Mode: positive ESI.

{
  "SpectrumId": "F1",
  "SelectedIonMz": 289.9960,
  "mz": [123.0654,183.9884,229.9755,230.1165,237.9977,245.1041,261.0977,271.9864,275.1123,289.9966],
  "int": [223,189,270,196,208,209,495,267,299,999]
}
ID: Neutral losses: H2O to 271.9864, C2H4O2 to 229.9755. RT 5.7 min.

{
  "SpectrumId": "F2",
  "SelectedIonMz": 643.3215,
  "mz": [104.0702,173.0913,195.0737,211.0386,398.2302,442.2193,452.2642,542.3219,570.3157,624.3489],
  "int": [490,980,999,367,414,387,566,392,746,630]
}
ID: Fragments with one fitting formula: 104.0702 C4H10NO2+. RT 10.9 min.

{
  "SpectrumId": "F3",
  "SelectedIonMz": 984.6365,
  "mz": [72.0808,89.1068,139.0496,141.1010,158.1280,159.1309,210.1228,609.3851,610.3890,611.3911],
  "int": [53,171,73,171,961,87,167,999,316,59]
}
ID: Fragments with one fitting formula: 89.1068 C4H13N2+, 72.0808 C4H10N+. RT 9.6 min.

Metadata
Species: Burkholderia
Instrument: impact
Sample metadata: extract: ethyl acetate; medium: LB; strain: Burkholderia cenocepacia J2315; time: 48 h
Data set: Burkholderia trimethoprim LB
Tags: Burkholderia, Trimethoprim
Repository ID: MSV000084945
